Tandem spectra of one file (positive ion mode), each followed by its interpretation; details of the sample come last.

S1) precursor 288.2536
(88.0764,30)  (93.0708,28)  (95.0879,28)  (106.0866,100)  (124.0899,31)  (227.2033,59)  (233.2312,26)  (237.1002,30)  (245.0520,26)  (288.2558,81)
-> [M+H]+ of C16H33NO3; a weak lead is Lauryl diethanolamide, CCCCCCCCCCCC(=O)N(CCO)CCO or something close to it. Much of the strong signal is not assigned to this ion. Retention time: 5.4 min.

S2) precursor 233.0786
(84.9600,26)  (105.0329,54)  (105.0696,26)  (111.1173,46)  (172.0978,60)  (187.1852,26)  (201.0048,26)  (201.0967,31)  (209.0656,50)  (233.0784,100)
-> Ion formula probably C11H14NaO4+. This ion alone may not settle the call. Much of the strong signal is not assigned to this ion. Retention time: 5.3 min.

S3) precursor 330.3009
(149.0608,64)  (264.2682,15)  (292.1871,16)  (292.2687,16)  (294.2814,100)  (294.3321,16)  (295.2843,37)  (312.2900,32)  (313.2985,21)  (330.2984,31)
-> Ion formula probably C19H40NO3+. Retention time: 5.3 min.

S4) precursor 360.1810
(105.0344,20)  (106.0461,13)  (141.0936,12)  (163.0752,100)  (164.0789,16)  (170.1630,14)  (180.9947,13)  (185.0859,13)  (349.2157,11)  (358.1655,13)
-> Ion formula probably C20H26NO5+. Retention time: 5.9 min.

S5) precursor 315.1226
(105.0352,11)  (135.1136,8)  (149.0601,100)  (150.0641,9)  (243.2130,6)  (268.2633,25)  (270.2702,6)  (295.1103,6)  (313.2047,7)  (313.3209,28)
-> C18H19O5+; most likely C18H18O5 as [M+H]+. No structure assigned. Retention time: 5.5 min.
Annotated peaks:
  149.0601 C9H9O2+
Structure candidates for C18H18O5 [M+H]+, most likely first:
  Diethylene glycol dibenzoate, O=C(OCCOCCOC(=O)c1ccccc1)c1ccccc1 (0.21)
  other (0.79)

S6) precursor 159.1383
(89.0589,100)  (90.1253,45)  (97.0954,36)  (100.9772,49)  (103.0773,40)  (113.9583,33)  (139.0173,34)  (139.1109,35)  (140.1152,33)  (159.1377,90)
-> C9H19O2+; most likely C9H18O2 as [M+H]+. No structure assigned. Much of the strong signal is not assigned to this ion. Retention time: 5.3 min.

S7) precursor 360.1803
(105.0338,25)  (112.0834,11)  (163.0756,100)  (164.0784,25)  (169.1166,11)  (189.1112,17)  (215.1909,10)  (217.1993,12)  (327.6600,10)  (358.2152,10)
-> Ion formula probably C20H26NO5+. Retention time: 5.5 min.
Annotated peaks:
  105.0338 C7H5O+
  163.0756 C10H11O2+
  189.1112 C9H17O4+

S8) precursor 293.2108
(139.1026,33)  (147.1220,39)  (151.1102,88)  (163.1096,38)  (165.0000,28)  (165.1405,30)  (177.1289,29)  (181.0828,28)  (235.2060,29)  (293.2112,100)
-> The ion is C18H29O3+. This scan alone may not settle the call. Much of the strong signal is not assigned to this ion. Retention time: 5.8 min.

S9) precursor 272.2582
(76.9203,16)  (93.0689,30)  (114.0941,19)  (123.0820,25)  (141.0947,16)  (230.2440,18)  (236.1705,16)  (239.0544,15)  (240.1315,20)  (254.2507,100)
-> Ion formula probably C16H34NO2+. Much of the strong signal is not assigned to this ion. Retention time: 5.1 min.

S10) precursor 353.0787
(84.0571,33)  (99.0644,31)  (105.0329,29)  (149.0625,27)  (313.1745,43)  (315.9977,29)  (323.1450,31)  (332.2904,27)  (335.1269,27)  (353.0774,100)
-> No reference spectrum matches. No formula scored well. Retention time: 5.6 min.

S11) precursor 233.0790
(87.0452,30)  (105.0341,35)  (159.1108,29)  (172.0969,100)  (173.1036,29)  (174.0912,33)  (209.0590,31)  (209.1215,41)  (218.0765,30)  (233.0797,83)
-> Ion formula probably C11H14NaO4+. This ion alone may not settle the call. Much of the strong signal is not assigned to this ion. Retention time: 5.9 min.

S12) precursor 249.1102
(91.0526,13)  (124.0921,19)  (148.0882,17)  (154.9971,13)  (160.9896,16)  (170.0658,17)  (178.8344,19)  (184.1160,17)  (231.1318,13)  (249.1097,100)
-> Ion formula probably C12H18NaO4+. This scan alone may not settle the call. Much of the strong signal is not assigned to this ion. Retention time: 5.3 min.

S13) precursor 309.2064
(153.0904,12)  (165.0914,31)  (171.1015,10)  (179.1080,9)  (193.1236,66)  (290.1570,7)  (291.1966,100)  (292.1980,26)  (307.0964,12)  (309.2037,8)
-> Probably FA 18:4;O2, C18H28O4, as [M+H]+. This scan alone may not settle the call. Retention time: 5.9 min.
Annotated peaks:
  153.0904 C9H13O2+
  165.0914 C10H13O2+
  171.1015 C9H15O3+
  179.1080 C11H15O2+
  193.1236 C12H17O2+
  291.1966 C18H27O3+
  309.2037 C18H29O4+ (precursor)

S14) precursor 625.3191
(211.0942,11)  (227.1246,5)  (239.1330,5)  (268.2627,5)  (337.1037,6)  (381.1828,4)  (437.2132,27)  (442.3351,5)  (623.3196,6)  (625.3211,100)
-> Ion formula probably C30H50NaO12+. Retention time: 5.4 min.
Annotated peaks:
  211.0942 C9H16NaO4+
  227.1246 C10H20NaO4+

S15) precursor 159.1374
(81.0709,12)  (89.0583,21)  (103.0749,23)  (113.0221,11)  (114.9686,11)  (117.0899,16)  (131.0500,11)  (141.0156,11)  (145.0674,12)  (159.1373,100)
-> The ion is C9H19O2+. This scan alone may not settle the call. Retention time: 5.2 min.

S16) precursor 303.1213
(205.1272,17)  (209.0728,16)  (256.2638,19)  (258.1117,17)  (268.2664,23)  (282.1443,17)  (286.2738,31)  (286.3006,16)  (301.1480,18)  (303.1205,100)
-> Ion formula probably C15H20NaO5+. This ion alone may not settle the call. Much of the strong signal is not assigned to this ion. Retention time: 5.1 min.

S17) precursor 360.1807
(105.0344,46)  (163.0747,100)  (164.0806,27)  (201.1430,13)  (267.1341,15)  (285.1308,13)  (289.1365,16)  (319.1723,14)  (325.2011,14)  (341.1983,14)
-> Ion formula probably C20H26NO5+. Much of the strong signal is not assigned to this ion. Retention time: 5.2 min.

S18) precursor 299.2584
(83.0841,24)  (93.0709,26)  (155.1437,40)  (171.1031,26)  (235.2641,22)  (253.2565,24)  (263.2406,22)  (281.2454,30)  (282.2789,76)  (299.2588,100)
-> Ion formula probably C18H35O3+. Much of the strong signal is not assigned to this ion. Retention time: 5.7 min.

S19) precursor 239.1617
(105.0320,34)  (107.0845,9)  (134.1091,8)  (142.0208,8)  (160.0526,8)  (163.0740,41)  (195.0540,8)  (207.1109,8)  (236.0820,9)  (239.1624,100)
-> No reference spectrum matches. No formula scored well. Retention time: 5.3 min.

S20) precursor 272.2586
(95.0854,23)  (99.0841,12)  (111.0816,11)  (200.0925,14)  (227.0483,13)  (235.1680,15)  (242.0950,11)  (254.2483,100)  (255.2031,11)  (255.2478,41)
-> The ion is C16H34NO2+. Much of the strong signal is not assigned to this ion. Retention time: 5.0 min.

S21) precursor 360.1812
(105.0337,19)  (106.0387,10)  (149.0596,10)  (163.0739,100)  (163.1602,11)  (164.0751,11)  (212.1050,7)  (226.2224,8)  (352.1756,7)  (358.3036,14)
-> Ion formula probably C20H26NO5+. Retention time: 5.7 min.

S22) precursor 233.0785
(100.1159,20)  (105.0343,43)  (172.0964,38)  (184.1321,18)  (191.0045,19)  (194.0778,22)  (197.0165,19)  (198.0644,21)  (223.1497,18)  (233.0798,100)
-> Ion formula probably C11H14NaO4+. This ion alone may not settle the call. Much of the strong signal is not assigned to this ion. Retention time: 5.3 min.

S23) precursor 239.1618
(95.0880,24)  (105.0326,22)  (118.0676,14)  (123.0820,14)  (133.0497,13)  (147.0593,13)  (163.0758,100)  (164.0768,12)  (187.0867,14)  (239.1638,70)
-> Ion formula probably C12H24NaO3+. This spectrum alone may not be enough to confirm it. Much of the strong signal is not assigned to this ion. Retention time: 5.3 min.

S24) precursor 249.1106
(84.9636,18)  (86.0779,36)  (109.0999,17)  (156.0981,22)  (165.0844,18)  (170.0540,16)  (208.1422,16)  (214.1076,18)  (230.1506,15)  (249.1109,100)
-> Ion formula probably C12H18NaO4+. This scan alone may not settle the call. Retention time: 5.3 min.

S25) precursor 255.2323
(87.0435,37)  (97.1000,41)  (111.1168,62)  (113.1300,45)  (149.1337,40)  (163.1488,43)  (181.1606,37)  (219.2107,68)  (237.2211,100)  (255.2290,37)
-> The ion is C16H31O2+. Much of the strong signal is not assigned to this ion. Retention time: 5.9 min.

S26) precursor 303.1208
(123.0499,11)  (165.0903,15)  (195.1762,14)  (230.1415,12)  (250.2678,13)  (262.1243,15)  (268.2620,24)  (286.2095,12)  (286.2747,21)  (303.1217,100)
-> Ion formula probably C15H20NaO5+. This ion alone may not settle the call. Much of the strong signal is not assigned to this ion. Retention time: 5.1 min.

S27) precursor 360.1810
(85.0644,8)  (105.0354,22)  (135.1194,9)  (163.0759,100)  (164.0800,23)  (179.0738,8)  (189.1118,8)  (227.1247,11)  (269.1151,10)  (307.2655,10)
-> Ion formula probably C20H26NO5+. Retention time: 5.5 min.
Annotated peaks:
  85.0644 C5H9O+
  163.0759 C10H11O2+
  189.1118 C9H17O4+
  269.1151 C17H17O3+

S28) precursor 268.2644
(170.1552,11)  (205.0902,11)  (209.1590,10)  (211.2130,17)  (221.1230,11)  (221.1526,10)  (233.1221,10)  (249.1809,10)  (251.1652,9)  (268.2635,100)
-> Ion formula probably C17H34NO+. This scan alone may not settle the call. Retention time: 5.4 min.

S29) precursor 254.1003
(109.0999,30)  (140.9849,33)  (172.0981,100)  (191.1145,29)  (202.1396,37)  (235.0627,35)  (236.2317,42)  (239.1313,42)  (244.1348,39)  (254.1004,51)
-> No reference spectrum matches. No formula scored well. Retention time: 5.0 min.

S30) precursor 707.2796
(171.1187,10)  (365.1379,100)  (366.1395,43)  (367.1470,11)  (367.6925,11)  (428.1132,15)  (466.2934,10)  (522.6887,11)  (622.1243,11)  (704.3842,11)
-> [2M+Na]+ of C20H22O5; a weak lead is Di(propylene glycol) dibenzoate, CC(COCC(C)OC(=O)c1ccccc1)OC(=O)c1ccccc1 or something close to it. This ion alone may not settle the call. Retention time: 5.0 min.

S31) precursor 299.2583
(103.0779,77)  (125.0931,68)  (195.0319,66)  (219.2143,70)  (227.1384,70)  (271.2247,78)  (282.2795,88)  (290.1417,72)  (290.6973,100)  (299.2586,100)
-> Ion formula probably C18H35O3+. This scan alone may not settle the call. Much of the strong signal is not assigned to this ion. Retention time: 5.8 min.

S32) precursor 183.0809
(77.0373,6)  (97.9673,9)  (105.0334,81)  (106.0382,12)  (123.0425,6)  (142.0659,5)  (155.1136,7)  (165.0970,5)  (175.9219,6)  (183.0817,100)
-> Tentatively Benzophenone, O=C(c1ccccc1)c1ccccc1 (C13H10O, [M+H]+). Class: Benzene and substituted derivatives. Retention time: 5.1 min.
Annotated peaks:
  77.0373 C6H5+
  105.0334 C7H5O+
  183.0817 C13H11O+ (precursor)
Structure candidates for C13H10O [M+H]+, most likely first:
  Benzophenone, O=C(c1ccccc1)c1ccccc1 (0.56)
  other (0.44)

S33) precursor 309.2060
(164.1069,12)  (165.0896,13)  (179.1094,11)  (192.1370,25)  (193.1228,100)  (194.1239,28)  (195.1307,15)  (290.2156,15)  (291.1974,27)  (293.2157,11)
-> Ion formula probably C18H29O4+. Retention time: 5.9 min.
Annotated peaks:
  165.0896 C10H13O2+
  193.1228 C12H17O2+
  291.1974 C18H27O3+

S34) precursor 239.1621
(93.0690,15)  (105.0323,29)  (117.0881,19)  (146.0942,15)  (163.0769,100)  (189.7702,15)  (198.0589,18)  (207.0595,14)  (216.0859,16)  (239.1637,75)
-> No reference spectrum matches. No formula scored well. Retention time: 5.2 min.

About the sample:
Sample origin: Homo sapiens
MS platform: maXis (Bruker Daltonics maXis series)
Study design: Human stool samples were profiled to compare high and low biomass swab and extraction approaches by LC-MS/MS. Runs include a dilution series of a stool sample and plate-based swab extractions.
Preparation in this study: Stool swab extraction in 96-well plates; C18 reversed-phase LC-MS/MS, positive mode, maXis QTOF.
Material: human stool
Dataset: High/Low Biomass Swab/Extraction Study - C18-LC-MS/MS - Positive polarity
Keywords: HighBiomass, LowBiomass
Accession: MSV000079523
